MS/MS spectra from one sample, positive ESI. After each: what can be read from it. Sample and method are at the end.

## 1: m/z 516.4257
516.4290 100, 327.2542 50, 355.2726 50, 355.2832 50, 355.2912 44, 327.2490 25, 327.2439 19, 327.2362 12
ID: The ion is C29H58NO6+. Elutes at 7.1 min.

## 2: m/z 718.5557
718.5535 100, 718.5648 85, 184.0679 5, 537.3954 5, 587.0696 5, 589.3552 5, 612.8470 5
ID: Ion formula probably C39H78N2O7P+. The selected precursor is its M+1 isotope peak. Elutes at 7.2 min.

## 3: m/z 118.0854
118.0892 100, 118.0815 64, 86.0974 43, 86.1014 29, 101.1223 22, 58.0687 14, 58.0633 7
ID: Ion formula probably C5H12NO2+. A better scan would help confirm this. Elutes at 11.2 min.

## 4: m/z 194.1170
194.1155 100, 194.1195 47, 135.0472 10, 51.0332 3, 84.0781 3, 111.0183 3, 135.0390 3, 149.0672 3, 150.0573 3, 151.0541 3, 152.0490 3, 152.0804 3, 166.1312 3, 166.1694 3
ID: Ion formula probably C11H16NO2+. A better scan would help confirm this. Elutes at 18.1 min.

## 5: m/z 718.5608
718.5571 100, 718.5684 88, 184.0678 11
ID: Ion formula probably C39H78N2O7P+. The selected precursor is its M+1 isotope peak. Elutes at 7.2 min.

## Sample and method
Preparation in this study: Plasma lipid extraction; UPLC (ACQUITY H-Class) coupled to TripleTOF 5600 mass spectrometer.
Sample metadata: run type: pooled QC
Study: Comparable plasma lipid changes in patients with high-grade cervical intraepithelial neoplasia and patients with cervical cancer
Tags: Cervical cancer, Lipid metabolism
MassIVE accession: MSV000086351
